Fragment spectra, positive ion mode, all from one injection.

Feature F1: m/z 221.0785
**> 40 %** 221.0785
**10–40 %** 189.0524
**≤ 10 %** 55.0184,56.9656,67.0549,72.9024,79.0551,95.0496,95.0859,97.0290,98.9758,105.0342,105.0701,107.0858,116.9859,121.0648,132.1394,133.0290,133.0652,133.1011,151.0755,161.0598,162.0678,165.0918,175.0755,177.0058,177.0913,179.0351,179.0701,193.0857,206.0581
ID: Tentative composition C10H14NaO4+. Estimated probability 0.58. CE 27.5.
Assigned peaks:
- m/z 55.0184 C3H3O+
- m/z 67.0549 C5H7+
- m/z 79.0551 C6H7+
- m/z 95.0496 C6H7O+
- m/z 95.0859 C7H11+
- m/z 97.0290 C5H5O2+
- m/z 105.0342 C7H5O+
- m/z 105.0701 C8H9+
- m/z 107.0858 C8H11+
- m/z 121.0648 C8H9O+
- m/z 133.0290 C8H5O2+ loss of C2H9NaO2
- m/z 133.0652 C9H9O+ loss of CH5NaO3
- m/z 151.0755 C9H11O2+ loss of CH3NaO2
- m/z 161.0598 C10H9O2+ loss of H5NaO2
- m/z 162.0678 C10H10O2+•
- m/z 179.0701 C10H11O3+ loss of H3NaO
- m/z 189.0524 C9H10NaO3+ loss of CH4O
- m/z 221.0785 precursor

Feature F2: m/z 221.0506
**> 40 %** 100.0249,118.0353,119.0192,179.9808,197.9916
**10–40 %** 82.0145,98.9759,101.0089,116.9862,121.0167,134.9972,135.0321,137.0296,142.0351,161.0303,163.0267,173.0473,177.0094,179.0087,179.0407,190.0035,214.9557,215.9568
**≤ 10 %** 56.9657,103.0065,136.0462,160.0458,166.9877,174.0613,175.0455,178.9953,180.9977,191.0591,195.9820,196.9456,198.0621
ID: Mass differences fit C2H2O to 179.0407, CH4S to 173.0473, C2H4O2 to 161.0303. CE 27.5.

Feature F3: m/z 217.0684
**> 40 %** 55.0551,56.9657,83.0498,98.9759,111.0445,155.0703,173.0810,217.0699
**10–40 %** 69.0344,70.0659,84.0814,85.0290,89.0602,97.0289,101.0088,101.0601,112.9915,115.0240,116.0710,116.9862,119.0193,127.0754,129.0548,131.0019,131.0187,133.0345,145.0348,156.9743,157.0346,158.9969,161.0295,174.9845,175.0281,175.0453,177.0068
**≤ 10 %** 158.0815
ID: Low-mass fragments fit 101.0601 C5H9O2+, 89.0602 C4H9O2+. CE 27.5.

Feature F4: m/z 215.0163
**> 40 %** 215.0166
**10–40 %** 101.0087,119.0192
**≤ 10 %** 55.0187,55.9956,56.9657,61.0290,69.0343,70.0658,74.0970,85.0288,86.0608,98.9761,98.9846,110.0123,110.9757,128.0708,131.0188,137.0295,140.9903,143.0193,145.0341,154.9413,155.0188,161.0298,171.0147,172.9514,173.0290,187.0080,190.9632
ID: Low-mass fragments fit 85.0288 C4H5O2+, 61.0290 C2H5O2+. CE 27.5.

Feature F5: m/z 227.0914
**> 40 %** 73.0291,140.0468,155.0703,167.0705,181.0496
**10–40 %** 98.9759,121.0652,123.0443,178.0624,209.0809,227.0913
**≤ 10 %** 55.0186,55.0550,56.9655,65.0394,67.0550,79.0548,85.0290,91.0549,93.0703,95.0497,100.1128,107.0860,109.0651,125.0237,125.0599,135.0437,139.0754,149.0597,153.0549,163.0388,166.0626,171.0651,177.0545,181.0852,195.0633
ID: [M+H]+ of C11H14O5; best candidate, uncertain: COc1cc(C(=O)CCO)cc(OC)c1O. Estimated probability 0.65. CE 27.5.
Assigned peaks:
- m/z 55.0186 C3H3O+
- m/z 55.0550 C4H7+
- m/z 65.0394 C5H5+
- m/z 67.0550 C5H7+
- m/z 73.0291 C3H5O2+
- m/z 79.0548 C6H7+
- m/z 85.0290 C4H5O2+
- m/z 91.0549 C7H7+
- m/z 93.0703 C7H9+
- m/z 95.0497 C6H7O+
- m/z 107.0860 C8H11+
- m/z 109.0651 C7H9O+
- m/z 121.0652 C8H9O+
- m/z 123.0443 C7H7O2+
- m/z 125.0237 C6H5O3+
- m/z 125.0599 C7H9O2+
- m/z 135.0437 C8H7O2+ loss of C3H8O3
- m/z 139.0754 C8H11O2+ loss of C3H4O3
- m/z 140.0468 C7H8O3+•
- m/z 149.0597 C9H9O2+ loss of C2H6O3
- m/z 153.0549 C8H9O3+ loss of C3H6O2
- m/z 155.0703 C8H11O3+ loss of C3H4O2
- m/z 163.0388 C9H7O3+ loss of C2H8O2
- m/z 167.0705 C9H11O3+ loss of C2H4O2
- m/z 171.0651 C8H11O4+ loss of C3H4O
- m/z 177.0545 C10H9O3+ loss of CH6O2
- m/z 178.0624 C10H10O3+•
- m/z 181.0496 C9H9O4+ loss of C2H6O
- m/z 209.0809 C11H13O4+ loss of H2O
- m/z 227.0913 precursor
Ranked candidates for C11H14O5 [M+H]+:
- COc1cc(C(=O)CCO)cc(OC)c1O 0.65
- something else 0.35

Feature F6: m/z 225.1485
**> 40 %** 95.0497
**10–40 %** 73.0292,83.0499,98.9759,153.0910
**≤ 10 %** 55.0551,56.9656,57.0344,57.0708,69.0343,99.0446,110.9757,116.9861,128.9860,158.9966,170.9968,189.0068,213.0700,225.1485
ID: Ion C13H21O3+, likely [M+H]+ of C13H20O3; structure open. Estimated probability 0.77. CE 27.5.
Assigned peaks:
- m/z 55.0551 C4H7+
- m/z 57.0344 C3H5O+
- m/z 57.0708 C4H9+
- m/z 69.0343 C4H5O+
- m/z 73.0292 C3H5O2+
- m/z 83.0499 C5H7O+
- m/z 95.0497 C6H7O+
- m/z 99.0446 C5H7O2+
- m/z 153.0910 C9H13O2+ loss of C4H8O
- m/z 225.1485 precursor

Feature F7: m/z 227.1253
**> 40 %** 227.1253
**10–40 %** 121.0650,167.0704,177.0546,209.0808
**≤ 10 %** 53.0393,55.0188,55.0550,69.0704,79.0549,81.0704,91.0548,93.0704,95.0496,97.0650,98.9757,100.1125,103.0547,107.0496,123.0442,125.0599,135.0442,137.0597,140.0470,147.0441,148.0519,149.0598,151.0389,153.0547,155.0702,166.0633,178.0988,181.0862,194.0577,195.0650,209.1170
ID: Low-mass fragments fit 155.0702 C8H11O3+, 153.0547 C8H9O3+, 69.0704 C5H9+. CE 27.5.

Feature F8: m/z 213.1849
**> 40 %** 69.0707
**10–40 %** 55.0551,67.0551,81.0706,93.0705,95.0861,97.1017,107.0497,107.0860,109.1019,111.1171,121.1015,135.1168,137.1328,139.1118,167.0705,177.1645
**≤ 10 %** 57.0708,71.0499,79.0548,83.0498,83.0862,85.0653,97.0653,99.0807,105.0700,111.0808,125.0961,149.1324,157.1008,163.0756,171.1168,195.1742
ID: Ion C13H25O2+, likely [M+H]+ of C13H24O2; structure open. Estimated probability 0.87. CE 27.5.
Assigned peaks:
- m/z 55.0551 C4H7+
- m/z 57.0708 C4H9+
- m/z 67.0551 C5H7+
- m/z 69.0707 C5H9+
- m/z 71.0499 C4H7O+
- m/z 79.0548 C6H7+
- m/z 81.0706 C6H9+
- m/z 83.0498 C5H7O+
- m/z 83.0862 C6H11+
- m/z 85.0653 C5H9O+
- m/z 93.0705 C7H9+
- m/z 95.0861 C7H11+
- m/z 97.0653 C6H9O+
- m/z 97.1017 C7H13+
- m/z 99.0807 C6H11O+
- m/z 105.0700 C8H9+
- m/z 107.0860 C8H11+
- m/z 109.1019 C8H13+
- m/z 111.0808 C7H11O+
- m/z 111.1171 C8H15+
- m/z 125.0961 C8H13O+ loss of C5H12O
- m/z 135.1168 C10H15+ loss of C3H10O2
- m/z 137.1328 C10H17+ loss of C3H8O2
- m/z 139.1118 C9H15O+ loss of C4H10O
- m/z 149.1324 C11H17+ loss of C2H8O2
- m/z 177.1645 C13H21+ loss of 2 H2O
- m/z 195.1742 C13H23O+ loss of H2O

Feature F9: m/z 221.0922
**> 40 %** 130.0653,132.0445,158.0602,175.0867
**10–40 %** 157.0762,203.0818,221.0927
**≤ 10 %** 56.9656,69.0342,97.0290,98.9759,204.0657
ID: [M+H]+ of C11H12N2O3; best candidate, uncertain: Oxindolylalanine, NC(CC1C(=O)Nc2ccccc21)C(=O)O. Estimated probability 0.62. CE 27.5.
Assigned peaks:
- m/z 69.0342 C4H5O+
- m/z 97.0290 C5H5O2+
- m/z 130.0653 C9H8N+ loss of C2H5NO3
- m/z 132.0445 C8H6NO+ loss of C3H7NO2
- m/z 157.0762 C10H9N2+ loss of CH2O2 + H2O
- m/z 158.0602 C10H8NO+ loss of CH5NO2
- m/z 175.0867 C10H11N2O+ loss of CH2O2
- m/z 203.0818 C11H11N2O2+ loss of H2O
- m/z 204.0657 C11H10NO3+ loss of NH3
- m/z 221.0927 precursor
Ranked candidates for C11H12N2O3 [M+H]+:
- Oxindolylalanine, NC(CC1C(=O)Nc2ccccc21)C(=O)O 0.62
- O=C(O)C1CC2c3ccccc3NOC2N1 0.04
- 2-(3-amino-2-oxo-3,4-dihydro-1H-quinolin-4-yl)acetic acid, NC1C(=O)Nc2ccccc2C1CC(=O)O 0.04
- O=C(O)C1CC2(O)c3ccccc3NC2N1 0.03
- something else 0.27

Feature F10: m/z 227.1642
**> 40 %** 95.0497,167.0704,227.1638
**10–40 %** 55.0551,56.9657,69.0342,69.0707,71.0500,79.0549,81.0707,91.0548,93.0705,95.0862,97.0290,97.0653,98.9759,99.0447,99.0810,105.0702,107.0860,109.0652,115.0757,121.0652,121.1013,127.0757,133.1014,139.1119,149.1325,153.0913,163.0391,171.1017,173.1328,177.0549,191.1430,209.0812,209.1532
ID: Ion C13H23O3+, likely [M+H]+ of C13H22O3; structure open. Estimated probability 0.90. CE 27.5.
Assigned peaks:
- m/z 55.0551 C4H7+
- m/z 69.0342 C4H5O+
- m/z 69.0707 C5H9+
- m/z 71.0500 C4H7O+
- m/z 79.0549 C6H7+
- m/z 81.0707 C6H9+
- m/z 91.0548 C7H7+
- m/z 93.0705 C7H9+
- m/z 95.0497 C6H7O+
- m/z 95.0862 C7H11+
- m/z 97.0290 C5H5O2+
- m/z 97.0653 C6H9O+
- m/z 99.0447 C5H7O2+
- m/z 99.0810 C6H11O+
- m/z 105.0702 C8H9+
- m/z 107.0860 C8H11+
- m/z 109.0652 C7H9O+
- m/z 115.0757 C6H11O2+
- m/z 121.0652 C8H9O+
- m/z 121.1013 C9H13+
- m/z 127.0757 C7H11O2+
- m/z 133.1014 C10H13+ loss of C3H10O3
- m/z 139.1119 C9H15O+ loss of C4H8O2
- m/z 149.1325 C11H17+ loss of C2H6O3
- m/z 153.0913 C9H13O2+ loss of C4H10O
- m/z 171.1017 C9H15O3+ loss of C4H8
- m/z 173.1328 C13H17+ loss of 3 H2O
- m/z 191.1430 C13H19O+ loss of 2 H2O
- m/z 209.1532 C13H21O2+ loss of H2O
- m/z 227.1638 precursor

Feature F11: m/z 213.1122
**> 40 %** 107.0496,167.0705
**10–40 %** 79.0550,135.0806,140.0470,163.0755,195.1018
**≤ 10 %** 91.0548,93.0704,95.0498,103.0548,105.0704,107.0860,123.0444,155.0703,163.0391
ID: [M+H]+ of C11H16O4; best candidate, uncertain: 4-(3-hydroxypropyl)-2,6-dimethoxyphenol, COc1cc(CCCO)cc(OC)c1O. Estimated probability 0.65. CE 27.5.
Assigned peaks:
- m/z 79.0550 C6H7+
- m/z 91.0548 C7H7+
- m/z 93.0704 C7H9+
- m/z 95.0498 C6H7O+
- m/z 103.0548 C8H7+
- m/z 105.0704 C8H9+
- m/z 107.0496 C7H7O+
- m/z 107.0860 C8H11+
- m/z 123.0444 C7H7O2+ loss of C4H10O2
- m/z 135.0806 C9H11O+ loss of C2H6O3
- m/z 140.0470 C7H8O3+•
- m/z 155.0703 C8H11O3+ loss of C3H6O
- m/z 163.0755 C10H11O2+ loss of CH6O2
- m/z 167.0705 C9H11O3+ loss of C2H6O
- m/z 195.1018 C11H15O3+ loss of H2O
Ranked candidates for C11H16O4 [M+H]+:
- 4-(3-hydroxypropyl)-2,6-dimethoxyphenol, COc1cc(CCCO)cc(OC)c1O 0.65
- something else 0.35

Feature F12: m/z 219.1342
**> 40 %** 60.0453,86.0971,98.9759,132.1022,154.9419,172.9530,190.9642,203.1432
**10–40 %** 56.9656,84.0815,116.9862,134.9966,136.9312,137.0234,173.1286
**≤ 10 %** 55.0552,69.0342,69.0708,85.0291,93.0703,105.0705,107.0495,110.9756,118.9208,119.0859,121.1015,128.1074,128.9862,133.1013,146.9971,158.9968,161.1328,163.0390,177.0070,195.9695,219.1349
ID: [M+H]+ of C9H18N2O4; a weak lead is Serylleucine, CC(C)CC(NC(=O)C(N)CO)C(=O)O or something close to it. CE 27.5.

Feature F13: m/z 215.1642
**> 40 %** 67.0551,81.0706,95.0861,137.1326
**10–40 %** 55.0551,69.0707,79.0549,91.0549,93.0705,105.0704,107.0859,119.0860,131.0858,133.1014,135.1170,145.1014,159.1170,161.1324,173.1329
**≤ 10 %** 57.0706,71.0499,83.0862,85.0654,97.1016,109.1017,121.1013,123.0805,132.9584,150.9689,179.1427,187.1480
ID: Ion C12H23O3+, likely [M+H]+ of C12H22O3; structure open. Estimated probability 0.91. CE 27.5.
Assigned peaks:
- m/z 55.0551 C4H7+
- m/z 57.0706 C4H9+
- m/z 67.0551 C5H7+
- m/z 69.0707 C5H9+
- m/z 71.0499 C4H7O+
- m/z 79.0549 C6H7+
- m/z 81.0706 C6H9+
- m/z 83.0862 C6H11+
- m/z 85.0654 C5H9O+
- m/z 91.0549 C7H7+
- m/z 93.0705 C7H9+
- m/z 95.0861 C7H11+
- m/z 97.1016 C7H13+
- m/z 105.0704 C8H9+
- m/z 107.0859 C8H11+
- m/z 109.1017 C8H13+
- m/z 119.0860 C9H11+ loss of C3H12O3
- m/z 121.1013 C9H13+ loss of C3H10O3
- m/z 131.0858 C10H11+ loss of C2H12O3
- m/z 133.1014 C10H13+ loss of C2H10O3
- m/z 135.1170 C10H15+ loss of C2H8O3
- m/z 137.1326 C10H17+ loss of C2H6O3
- m/z 145.1014 C11H13+ loss of CH10O3
- m/z 161.1324 C12H17+ loss of 3 H2O
- m/z 179.1427 C12H19O+ loss of 2 H2O

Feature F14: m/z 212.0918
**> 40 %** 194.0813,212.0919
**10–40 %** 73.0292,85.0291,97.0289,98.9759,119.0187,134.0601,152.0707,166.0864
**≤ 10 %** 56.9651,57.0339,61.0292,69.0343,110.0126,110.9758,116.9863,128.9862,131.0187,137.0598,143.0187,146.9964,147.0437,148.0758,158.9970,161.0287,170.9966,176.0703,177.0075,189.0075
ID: Ion C10H14NO4+, likely [M+H]+ of C10H13NO4; structure open. Estimated probability 0.78. CE 27.5.
Assigned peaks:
- m/z 57.0339 C3H5O+
- m/z 61.0292 C2H5O2+
- m/z 69.0343 C4H5O+
- m/z 73.0292 C3H5O2+
- m/z 85.0291 C4H5O2+
- m/z 97.0289 C5H5O2+
- m/z 134.0601 C8H8NO+ loss of C2H6O3
- m/z 137.0598 C8H9O2+ loss of C2H5NO2
- m/z 147.0437 C9H7O2+ loss of CH7NO2
- m/z 148.0758 C9H10NO+ loss of CH2O2 + H2O
- m/z 152.0707 C8H10NO2+ loss of C2H4O2
- m/z 166.0864 C9H12NO2+ loss of CH2O2
- m/z 176.0703 C10H10NO2+ loss of 2 H2O
- m/z 194.0813 C10H12NO3+ loss of H2O
- m/z 212.0919 precursor

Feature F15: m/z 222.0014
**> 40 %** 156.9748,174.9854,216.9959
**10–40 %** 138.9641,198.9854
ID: Reads as inorganic or metal-containing ion. Estimated probability 0.80. CE 27.5.

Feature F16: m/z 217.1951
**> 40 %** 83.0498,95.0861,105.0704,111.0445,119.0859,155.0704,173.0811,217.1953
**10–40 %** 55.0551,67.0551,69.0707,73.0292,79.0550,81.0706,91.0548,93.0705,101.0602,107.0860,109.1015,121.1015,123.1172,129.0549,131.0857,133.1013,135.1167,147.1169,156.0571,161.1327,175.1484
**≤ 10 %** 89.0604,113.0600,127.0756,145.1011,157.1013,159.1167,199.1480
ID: Tentative composition C16H25+. Estimated probability 0.81. CE 27.5.
Assigned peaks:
- m/z 55.0551 C4H7+
- m/z 67.0551 C5H7+
- m/z 69.0707 C5H9+
- m/z 79.0550 C6H7+
- m/z 81.0706 C6H9+
- m/z 91.0548 C7H7+
- m/z 93.0705 C7H9+
- m/z 95.0861 C7H11+
- m/z 105.0704 C8H9+
- m/z 107.0860 C8H11+
- m/z 109.1015 C8H13+
- m/z 119.0859 C9H11+ loss of C7H14
- m/z 121.1015 C9H13+ loss of C7H12
- m/z 123.1172 C9H15+ loss of C7H10
- m/z 131.0857 C10H11+ loss of C6H14
- m/z 133.1013 C10H13+ loss of C6H12
- m/z 135.1167 C10H15+ loss of C6H10
- m/z 145.1011 C11H13+ loss of C5H12
- m/z 147.1169 C11H15+ loss of C5H10
- m/z 159.1167 C12H15+ loss of C4H10
- m/z 161.1327 C12H17+ loss of C4H8
- m/z 175.1484 C13H19+ loss of C3H6
- m/z 217.1953 precursor

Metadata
Study organism: Ilex latifolia
Mass spectrometer: Q Exactive
Study: Reference metabolome of Ilex latifolia, several tissues, redundant spectra removed
